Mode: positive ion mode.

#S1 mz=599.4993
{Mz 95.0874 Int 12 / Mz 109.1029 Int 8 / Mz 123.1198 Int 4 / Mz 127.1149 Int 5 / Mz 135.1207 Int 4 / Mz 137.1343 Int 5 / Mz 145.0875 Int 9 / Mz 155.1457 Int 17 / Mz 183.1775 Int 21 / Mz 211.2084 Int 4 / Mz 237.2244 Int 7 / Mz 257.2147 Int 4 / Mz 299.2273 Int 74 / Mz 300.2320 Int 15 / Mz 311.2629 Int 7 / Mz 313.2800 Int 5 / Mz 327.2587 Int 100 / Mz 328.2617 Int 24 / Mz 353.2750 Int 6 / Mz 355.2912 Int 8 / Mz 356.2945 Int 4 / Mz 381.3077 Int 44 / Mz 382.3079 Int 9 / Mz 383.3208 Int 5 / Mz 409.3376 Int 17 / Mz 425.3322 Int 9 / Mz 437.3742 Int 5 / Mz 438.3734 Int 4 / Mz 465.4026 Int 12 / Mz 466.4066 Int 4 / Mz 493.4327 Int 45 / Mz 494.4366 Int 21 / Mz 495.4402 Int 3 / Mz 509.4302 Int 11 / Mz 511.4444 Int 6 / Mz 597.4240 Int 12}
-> Ion formula probably C37H68NaO4+. Another ion of the same compound would help confirm this. Much of the strong signal is not assigned to this ion. Retention time: 10.7 min.

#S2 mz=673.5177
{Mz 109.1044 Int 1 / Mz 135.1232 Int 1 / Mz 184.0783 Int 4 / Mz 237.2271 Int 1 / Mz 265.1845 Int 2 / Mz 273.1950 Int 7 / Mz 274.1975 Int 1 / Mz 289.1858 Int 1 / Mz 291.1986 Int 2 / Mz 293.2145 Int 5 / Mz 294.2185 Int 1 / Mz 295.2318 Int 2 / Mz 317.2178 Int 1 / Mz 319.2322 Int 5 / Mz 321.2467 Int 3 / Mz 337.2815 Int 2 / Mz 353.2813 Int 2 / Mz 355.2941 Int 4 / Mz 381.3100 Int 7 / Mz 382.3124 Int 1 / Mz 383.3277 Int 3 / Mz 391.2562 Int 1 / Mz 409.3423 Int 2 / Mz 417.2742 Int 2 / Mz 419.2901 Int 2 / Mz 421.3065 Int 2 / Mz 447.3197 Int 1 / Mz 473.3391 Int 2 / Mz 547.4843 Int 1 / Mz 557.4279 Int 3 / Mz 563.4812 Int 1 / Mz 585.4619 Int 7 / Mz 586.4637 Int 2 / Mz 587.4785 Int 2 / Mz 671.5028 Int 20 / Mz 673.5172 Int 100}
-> Ion formula probably C40H74KO5+. Another ion of the same compound would help confirm this. Retention time: 11.2 min.

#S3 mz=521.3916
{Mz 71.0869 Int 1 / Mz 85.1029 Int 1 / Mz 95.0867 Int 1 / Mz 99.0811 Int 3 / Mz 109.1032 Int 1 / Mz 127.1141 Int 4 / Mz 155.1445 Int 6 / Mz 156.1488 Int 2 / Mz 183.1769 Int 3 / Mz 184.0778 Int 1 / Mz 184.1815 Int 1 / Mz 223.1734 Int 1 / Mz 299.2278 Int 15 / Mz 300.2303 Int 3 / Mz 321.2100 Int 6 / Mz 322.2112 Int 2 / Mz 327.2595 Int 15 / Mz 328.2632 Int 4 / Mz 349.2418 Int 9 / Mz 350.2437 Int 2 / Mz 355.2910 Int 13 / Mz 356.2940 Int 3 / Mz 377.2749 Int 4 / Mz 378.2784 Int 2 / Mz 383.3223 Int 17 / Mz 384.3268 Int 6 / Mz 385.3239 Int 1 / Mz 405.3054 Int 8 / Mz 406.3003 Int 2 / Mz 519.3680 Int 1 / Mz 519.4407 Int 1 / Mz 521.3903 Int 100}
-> Low-mass fragments fit 155.1445 C10H19O+, 99.0811 C6H11O+, 95.0867 C7H11+. No confident formula. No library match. Retention time: 10.8 min.

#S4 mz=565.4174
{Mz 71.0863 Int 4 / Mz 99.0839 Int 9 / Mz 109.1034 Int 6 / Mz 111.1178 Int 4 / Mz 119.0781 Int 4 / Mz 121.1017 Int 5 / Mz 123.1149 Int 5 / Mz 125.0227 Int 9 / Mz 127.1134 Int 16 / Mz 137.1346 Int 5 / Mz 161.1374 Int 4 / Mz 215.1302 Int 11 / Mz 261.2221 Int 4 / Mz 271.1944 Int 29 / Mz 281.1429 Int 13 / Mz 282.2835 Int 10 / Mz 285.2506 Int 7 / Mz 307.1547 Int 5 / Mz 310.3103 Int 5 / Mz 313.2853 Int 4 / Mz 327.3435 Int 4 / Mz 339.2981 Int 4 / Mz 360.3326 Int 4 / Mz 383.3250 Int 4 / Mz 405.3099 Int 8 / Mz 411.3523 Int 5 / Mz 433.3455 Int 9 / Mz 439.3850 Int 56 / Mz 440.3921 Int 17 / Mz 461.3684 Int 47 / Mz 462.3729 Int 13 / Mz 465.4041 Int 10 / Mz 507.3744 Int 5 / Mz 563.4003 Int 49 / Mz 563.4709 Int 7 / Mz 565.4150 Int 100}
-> Low-mass fragments fit 121.1017 C9H13+, 111.1178 C8H15+, 71.0863 C5H11+. No confident formula. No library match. Retention time: 10.6 min.

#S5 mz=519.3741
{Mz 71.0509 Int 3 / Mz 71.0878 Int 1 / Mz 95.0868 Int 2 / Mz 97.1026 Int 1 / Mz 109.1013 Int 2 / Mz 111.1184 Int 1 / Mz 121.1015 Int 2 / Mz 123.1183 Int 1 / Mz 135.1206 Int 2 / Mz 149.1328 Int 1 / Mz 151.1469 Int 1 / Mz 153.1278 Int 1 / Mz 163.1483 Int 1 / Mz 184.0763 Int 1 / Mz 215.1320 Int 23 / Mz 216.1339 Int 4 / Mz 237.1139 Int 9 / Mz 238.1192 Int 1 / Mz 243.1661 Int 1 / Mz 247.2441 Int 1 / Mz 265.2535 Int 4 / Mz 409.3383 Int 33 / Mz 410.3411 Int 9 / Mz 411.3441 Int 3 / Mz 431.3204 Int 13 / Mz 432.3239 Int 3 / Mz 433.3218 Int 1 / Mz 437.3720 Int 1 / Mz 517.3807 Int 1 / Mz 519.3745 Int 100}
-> Low-mass fragments fit 121.1015 C9H13+, 109.1013 C8H13+, 95.0868 C7H11+. No confident formula. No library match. Retention time: 10.5 min.

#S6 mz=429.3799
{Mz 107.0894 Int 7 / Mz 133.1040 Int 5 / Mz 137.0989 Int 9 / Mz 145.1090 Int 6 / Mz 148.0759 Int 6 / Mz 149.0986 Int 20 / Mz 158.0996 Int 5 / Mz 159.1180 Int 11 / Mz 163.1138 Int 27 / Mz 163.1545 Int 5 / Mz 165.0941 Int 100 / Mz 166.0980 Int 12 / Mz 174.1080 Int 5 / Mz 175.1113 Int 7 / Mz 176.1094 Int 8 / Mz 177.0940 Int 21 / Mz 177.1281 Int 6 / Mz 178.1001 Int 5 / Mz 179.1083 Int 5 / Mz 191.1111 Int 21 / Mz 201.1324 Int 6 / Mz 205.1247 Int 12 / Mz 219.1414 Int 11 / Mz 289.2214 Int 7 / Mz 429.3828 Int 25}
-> Low-mass fragments fit 163.1545 C6H19N4O+, 159.1180 C12H15+. No confident formula. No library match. Retention time: 10.6 min.

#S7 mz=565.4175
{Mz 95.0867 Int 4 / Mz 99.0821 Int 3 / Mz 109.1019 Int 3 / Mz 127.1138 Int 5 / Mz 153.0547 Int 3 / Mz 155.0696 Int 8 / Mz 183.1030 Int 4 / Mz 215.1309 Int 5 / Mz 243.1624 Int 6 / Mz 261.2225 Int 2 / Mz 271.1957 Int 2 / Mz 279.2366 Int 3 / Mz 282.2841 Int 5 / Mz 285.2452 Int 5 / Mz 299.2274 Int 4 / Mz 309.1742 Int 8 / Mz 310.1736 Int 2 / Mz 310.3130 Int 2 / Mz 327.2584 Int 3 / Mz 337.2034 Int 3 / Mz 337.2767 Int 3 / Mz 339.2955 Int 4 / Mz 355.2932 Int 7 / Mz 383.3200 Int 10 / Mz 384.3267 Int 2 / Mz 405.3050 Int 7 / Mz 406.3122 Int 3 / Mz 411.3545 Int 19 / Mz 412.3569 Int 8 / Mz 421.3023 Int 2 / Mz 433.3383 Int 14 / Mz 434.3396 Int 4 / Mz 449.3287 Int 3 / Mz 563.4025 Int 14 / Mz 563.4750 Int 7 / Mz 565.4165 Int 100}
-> Low-mass fragments fit 109.1019 C8H13+, 95.0867 C7H11+. No confident formula. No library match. Retention time: 10.5 min.

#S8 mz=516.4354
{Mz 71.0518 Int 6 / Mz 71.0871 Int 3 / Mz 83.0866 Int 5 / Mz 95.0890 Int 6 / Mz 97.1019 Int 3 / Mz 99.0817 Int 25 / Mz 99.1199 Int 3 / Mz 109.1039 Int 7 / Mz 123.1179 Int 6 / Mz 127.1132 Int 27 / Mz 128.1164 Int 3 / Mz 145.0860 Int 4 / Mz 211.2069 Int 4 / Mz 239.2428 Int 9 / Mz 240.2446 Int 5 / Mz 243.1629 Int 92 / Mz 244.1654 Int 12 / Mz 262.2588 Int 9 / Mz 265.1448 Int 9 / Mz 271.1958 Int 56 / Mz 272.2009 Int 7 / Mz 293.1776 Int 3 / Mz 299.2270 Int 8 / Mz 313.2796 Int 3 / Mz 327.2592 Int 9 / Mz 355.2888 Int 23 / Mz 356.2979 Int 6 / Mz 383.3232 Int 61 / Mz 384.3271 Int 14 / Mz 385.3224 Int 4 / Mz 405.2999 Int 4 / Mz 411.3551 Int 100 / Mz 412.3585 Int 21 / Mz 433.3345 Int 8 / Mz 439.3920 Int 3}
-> Low-mass fragments fit 127.1132 C8H15O+, 123.1179 C9H15+, 99.0817 C6H11O+, 83.0866 C6H11+. No confident formula. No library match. Retention time: 10.8 min.

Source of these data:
Source given for the study: food metagenome
Acquired on: maXis
Method: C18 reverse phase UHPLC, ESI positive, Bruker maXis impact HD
Material: Custard
Extract: ethanol-water (19:1)
Food category: food_source_complex
Setting: solid material, frozen
Project: GFOP - Food - Beverage - Data set 1
